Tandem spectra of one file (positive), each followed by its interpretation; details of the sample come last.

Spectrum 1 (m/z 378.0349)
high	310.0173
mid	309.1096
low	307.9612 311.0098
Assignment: Reads as inorganic or metal-containing ion. This scan alone may not settle the call. Estimated probability 0.78. It comes off at 8.9 min. Energy setting: 35.

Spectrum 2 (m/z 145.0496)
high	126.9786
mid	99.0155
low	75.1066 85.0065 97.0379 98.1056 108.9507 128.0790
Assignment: Tentative composition C6H9O4+. Some main peaks are unassigned, so the spectrum may be mixed. It comes off at 8.9 min. Energy setting: 35.

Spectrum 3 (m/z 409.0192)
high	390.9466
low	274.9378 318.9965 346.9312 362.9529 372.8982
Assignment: Reads as inorganic or metal-containing ion. Estimated probability 0.80. It comes off at 8.9 min. Energy setting: 35.

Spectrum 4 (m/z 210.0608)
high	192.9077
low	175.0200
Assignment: Reads as inorganic or metal-containing ion. This scan alone may not settle the call. Estimated probability 0.78. It comes off at 8.9 min. Energy setting: 35.

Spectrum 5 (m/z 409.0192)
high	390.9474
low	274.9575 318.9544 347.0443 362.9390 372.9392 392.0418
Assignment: Reads as inorganic or metal-containing ion. Estimated probability 0.80. It comes off at 8.9 min. Energy setting: 35.

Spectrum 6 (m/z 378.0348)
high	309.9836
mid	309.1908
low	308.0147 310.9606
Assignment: Reads as inorganic or metal-containing ion. This scan alone may not settle the call. Estimated probability 0.78. It comes off at 8.9 min. Energy setting: 35.

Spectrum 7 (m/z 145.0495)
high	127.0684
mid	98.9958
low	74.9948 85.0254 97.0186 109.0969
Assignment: Tentative composition C6H9O4+. This scan alone may not settle the call. Some main peaks are unassigned, so the spectrum may be mixed. It comes off at 9.0 min. Energy setting: 35.

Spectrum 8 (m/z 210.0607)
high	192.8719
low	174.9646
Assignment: Reads as inorganic or metal-containing ion. This scan alone may not settle the call. Estimated probability 0.78. It comes off at 9.0 min. Energy setting: 35.

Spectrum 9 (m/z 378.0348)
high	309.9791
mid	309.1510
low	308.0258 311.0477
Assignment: Reads as inorganic or metal-containing ion. This scan alone may not settle the call. Estimated probability 0.78. It comes off at 9.0 min. Energy setting: 35.

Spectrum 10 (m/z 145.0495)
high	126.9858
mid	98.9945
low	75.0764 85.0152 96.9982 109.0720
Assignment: Tentative composition C6H9O4+. Some main peaks are unassigned, so the spectrum may be mixed. It comes off at 9.0 min. Energy setting: 35.

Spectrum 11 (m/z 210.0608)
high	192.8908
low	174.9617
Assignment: Reads as inorganic or metal-containing ion. This scan alone may not settle the call. Estimated probability 0.78. It comes off at 9.0 min. Energy setting: 35.

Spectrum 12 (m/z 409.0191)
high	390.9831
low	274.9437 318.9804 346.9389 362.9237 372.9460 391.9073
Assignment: Reads as inorganic or metal-containing ion. This scan alone may not settle the call. Estimated probability 0.78. It comes off at 9.0 min. Energy setting: 35.

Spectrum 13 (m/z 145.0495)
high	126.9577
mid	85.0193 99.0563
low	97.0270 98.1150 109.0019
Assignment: Composition C6H9O4+; not identified further. Some main peaks are unassigned, so the spectrum may be mixed. It comes off at 9.0 min. Energy setting: 35.

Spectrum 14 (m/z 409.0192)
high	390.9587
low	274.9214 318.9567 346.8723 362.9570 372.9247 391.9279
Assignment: Reads as inorganic or metal-containing ion. This scan alone may not settle the call. Estimated probability 0.78. It comes off at 9.0 min. Energy setting: 35.

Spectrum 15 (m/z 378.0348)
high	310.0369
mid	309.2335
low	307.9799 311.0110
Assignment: Reads as inorganic or metal-containing ion. This scan alone may not settle the call. Estimated probability 0.78. It comes off at 9.0 min. Energy setting: 35.

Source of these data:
Listed for the study as a whole: Jatropha curcas, blank sample
Instrument: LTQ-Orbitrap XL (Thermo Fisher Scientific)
Sample metadata: organism: Jatropha curcas; dev stage: stage 3; tissue: fruit; isolate: KDRI2022_SE15_JC0003
Title: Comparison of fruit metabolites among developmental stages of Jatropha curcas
